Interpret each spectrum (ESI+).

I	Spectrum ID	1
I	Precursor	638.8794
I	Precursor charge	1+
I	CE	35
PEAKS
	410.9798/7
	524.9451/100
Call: Likely inorganic or metal-containing ion. This scan alone may not settle the call. Eluted at 9.6 min.

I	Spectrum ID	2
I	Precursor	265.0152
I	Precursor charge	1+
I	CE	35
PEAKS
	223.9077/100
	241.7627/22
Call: Likely inorganic or metal-containing ion. This scan alone may not settle the call. Eluted at 9.7 min.

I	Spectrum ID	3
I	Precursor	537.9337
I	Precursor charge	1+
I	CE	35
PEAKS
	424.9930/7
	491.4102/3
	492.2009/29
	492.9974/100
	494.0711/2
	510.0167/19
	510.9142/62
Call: Likely inorganic or metal-containing ion. This scan alone may not settle the call. Eluted at 9.7 min.

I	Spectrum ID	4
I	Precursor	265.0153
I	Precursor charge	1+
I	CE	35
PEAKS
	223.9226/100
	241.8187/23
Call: Likely inorganic or metal-containing ion. This scan alone may not settle the call. Eluted at 9.8 min.

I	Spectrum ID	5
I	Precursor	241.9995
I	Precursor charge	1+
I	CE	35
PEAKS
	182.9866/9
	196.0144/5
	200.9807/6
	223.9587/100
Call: Likely inorganic or metal-containing ion. Eluted at 9.8 min.

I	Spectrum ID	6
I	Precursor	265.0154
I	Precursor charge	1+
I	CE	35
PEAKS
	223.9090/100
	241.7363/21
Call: Likely inorganic or metal-containing ion. This scan alone may not settle the call. Eluted at 9.8 min.

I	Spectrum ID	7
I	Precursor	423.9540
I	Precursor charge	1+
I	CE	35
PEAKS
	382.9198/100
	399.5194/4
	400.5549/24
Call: Likely inorganic or metal-containing ion. This scan alone may not settle the call. Eluted at 9.8 min.

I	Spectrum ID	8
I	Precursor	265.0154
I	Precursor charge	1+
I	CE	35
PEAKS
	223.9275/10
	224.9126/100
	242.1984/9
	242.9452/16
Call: Likely inorganic or metal-containing ion. Eluted at 9.8 min.

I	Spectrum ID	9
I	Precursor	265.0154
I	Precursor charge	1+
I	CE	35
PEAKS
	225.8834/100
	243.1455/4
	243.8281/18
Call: Likely inorganic or metal-containing ion. This scan alone may not settle the call. Eluted at 9.9 min.

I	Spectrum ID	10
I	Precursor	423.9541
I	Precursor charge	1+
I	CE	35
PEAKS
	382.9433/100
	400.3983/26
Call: Likely inorganic or metal-containing ion. This scan alone may not settle the call. Eluted at 10.0 min.

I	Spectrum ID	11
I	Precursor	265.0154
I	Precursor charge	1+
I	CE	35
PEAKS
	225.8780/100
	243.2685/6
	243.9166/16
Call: Likely inorganic or metal-containing ion. This scan alone may not settle the call. Eluted at 10.0 min.

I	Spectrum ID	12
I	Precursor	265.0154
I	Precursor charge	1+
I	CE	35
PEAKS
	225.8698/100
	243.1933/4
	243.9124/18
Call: Likely inorganic or metal-containing ion. This scan alone may not settle the call. Eluted at 10.0 min.

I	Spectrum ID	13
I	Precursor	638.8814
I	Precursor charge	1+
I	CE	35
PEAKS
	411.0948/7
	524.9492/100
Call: Likely inorganic or metal-containing ion. This scan alone may not settle the call. Eluted at 10.0 min.

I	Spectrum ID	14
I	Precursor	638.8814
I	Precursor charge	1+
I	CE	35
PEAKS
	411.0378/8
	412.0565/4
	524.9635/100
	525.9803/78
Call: Likely inorganic or metal-containing ion. Eluted at 10.1 min.

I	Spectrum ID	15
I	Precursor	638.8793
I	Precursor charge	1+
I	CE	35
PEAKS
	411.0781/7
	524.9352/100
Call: Likely inorganic or metal-containing ion. This scan alone may not settle the call. Eluted at 10.1 min.

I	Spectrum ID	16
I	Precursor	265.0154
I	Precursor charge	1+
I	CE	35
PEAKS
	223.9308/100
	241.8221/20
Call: Likely inorganic or metal-containing ion. This scan alone may not settle the call. Eluted at 10.2 min.

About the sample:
Listed for the study as a whole: Petroselinum crispum, blank sample
MS platform: LTQ-FT (Thermo Fisher Scientific)
Sample: organism: Petroselinum crispum; tissue: root; treatment: cultivation shelf grown; cultivar: Paramount
Study: LC-MS analysis of parsley
